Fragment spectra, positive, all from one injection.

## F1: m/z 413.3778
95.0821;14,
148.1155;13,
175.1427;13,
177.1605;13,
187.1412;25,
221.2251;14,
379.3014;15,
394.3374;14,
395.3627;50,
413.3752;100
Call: Ion formula C29H49O+; adduct and structure open. RT 408 s.

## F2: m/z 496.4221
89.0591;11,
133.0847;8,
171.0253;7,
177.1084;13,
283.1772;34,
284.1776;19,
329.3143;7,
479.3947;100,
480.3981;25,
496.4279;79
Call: Precursor loses NH3 to 479.3947. Small ions: 89.0591 C4H9O2+. No confident formula. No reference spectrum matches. RT 434 s.

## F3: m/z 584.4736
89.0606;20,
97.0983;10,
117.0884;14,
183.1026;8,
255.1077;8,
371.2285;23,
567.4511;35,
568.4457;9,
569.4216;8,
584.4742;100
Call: Ion formula probably C30H66NO9+. RT 431 s.

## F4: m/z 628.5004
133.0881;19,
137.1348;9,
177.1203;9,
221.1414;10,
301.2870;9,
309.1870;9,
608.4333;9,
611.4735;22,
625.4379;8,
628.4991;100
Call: Ion formula probably C32H70NO10+. A better scan would help confirm this. Estimated probability 0.72. RT 432 s.
Fragment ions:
- m/z 221.1414 C13H19NO2+•
- m/z 301.2870 C22H37+
- m/z 611.4735 C32H67O10+
- m/z 628.4991 C32H70NO10+ precursor

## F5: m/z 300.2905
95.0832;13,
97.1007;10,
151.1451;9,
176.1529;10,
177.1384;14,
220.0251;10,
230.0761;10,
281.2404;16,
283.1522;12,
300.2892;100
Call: Ion C18H38NO2+, likely [M+H]+ of C18H37NO2; structure open. RT 404 s.

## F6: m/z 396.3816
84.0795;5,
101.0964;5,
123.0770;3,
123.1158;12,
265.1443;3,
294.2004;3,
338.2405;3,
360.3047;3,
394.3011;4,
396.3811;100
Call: Small ions: 84.0795 C5H10N+. Commonly read as 84.0795 (lysine or pipecolate immonium), though other structures fit. Formula candidates: C25H50NO2+ (score 0.25, explains 32%). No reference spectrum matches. RT 398 s.

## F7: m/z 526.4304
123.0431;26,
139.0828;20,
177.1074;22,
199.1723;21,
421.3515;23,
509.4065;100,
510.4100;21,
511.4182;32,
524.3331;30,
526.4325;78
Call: Ion formula probably C27H60NO8+. A better scan would help confirm this. RT 415 s.

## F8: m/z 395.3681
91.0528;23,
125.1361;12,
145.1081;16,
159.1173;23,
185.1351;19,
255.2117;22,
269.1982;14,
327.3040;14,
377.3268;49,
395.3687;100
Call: Ion formula probably C29H47+. A better scan would help confirm this. RT 419 s.

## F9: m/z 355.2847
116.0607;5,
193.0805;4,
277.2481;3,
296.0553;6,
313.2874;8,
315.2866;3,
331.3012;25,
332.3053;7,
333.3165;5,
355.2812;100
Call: Ion formula probably C21H39O4+. A better scan would help confirm this. RT 420 s.

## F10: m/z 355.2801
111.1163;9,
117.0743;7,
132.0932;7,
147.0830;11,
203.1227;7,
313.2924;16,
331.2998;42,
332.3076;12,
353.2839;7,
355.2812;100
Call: Ion formula probably C19H40NaO4+. Another ion of the same compound would help confirm this. RT 417 s.

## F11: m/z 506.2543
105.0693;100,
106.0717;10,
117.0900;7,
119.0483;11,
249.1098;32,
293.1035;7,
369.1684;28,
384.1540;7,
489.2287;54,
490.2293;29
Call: Ion C30H36NO6+, likely [M+NH4]+ of C30H32O6; structure open. Estimated probability 0.89. RT 414 s.
Chance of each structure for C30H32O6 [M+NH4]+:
- Cc1ccc(C2OCC(C3OC(c4ccc(C)cc4)OC4COC(c5ccc(C)cc5)OC43)O2)cc1 0.22
- none of these 0.78
Fragment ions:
- m/z 105.0693 C8H9+
- m/z 117.0900 C6H13O2+
- m/z 119.0483 C8H7O+
- m/z 293.1035 C15H17O6+
- m/z 369.1684 C22H25O5+
- m/z 489.2287 C30H33O6+

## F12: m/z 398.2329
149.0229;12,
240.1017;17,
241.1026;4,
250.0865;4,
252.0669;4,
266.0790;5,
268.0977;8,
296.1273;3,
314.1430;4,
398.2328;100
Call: Tentatively Diethylamino hydroxybenzoyl hexyl benzoate, CCCCCCOC(=O)c1ccccc1C(=O)c1ccc(N(CC)CC)cc1O (C24H31NO4, [M+H]+). Class: Benzene and substituted derivatives. Estimated probability 0.59. RT 423 s.
Chance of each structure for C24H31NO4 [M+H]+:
- Diethylamino hydroxybenzoyl hexyl benzoate, CCCCCCOC(=O)c1ccccc1C(=O)c1ccc(N(CC)CC)cc1O 0.59
- hexyl 2-[5-(diethylamino)-2-hydroxybenzoyl]benzoate, CCCCCCOC(=O)c1ccccc1C(=O)c1cc(N(CC)CC)ccc1O 0.04
- 2-[4-[ethyl(octyl)amino]-2-hydroxybenzoyl]benzoic acid, CCCCCCCCN(CC)c1ccc(C(=O)c2ccccc2C(=O)O)c(O)c1 0.03
- none of these 0.34
Fragment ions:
- m/z 149.0229 C8H5O3+
- m/z 240.1017 C15H14NO2+
- m/z 268.0977 C16H14NO3+
- m/z 296.1273 C18H18NO3+
- m/z 398.2328 C24H32NO4+ precursor

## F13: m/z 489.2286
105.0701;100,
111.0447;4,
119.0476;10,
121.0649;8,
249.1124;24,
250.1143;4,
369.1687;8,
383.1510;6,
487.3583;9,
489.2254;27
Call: Ion formula probably C30H33O6+. Another ion of the same compound would help confirm this. Estimated probability 0.79. RT 413 s.
Fragment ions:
- m/z 105.0701 C8H9+
- m/z 111.0447 C6H7O2+
- m/z 121.0649 C8H9O+
- m/z 249.1124 C14H17O4+
- m/z 369.1687 C22H25O5+
- m/z 383.1510 C22H23O6+
- m/z 489.2254 C30H33O6+ precursor

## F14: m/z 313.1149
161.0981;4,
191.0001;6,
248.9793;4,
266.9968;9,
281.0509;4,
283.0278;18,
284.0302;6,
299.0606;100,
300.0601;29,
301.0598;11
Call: Likely siloxane background ion. Estimated probability 0.95. RT 427 s.

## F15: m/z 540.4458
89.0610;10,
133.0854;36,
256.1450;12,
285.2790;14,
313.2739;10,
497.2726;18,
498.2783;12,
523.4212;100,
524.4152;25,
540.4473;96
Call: Ion formula probably C28H62NO8+. A better scan would help confirm this. Estimated probability 0.74. RT 432 s.
Fragment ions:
- m/z 285.2790 C18H37O2+
- m/z 523.4212 C28H59O8+
- m/z 524.4152 C27H58NO8+
- m/z 540.4473 C28H62NO8+ precursor

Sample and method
Species: Homo sapiens
Acquired on: maXis
Preparation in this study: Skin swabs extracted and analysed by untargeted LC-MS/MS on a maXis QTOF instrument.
Sample metadata: material: skin swab; clinical group: healthy
Data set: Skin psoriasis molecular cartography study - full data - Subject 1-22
Keywords: Skin, Psoriasis
Accession: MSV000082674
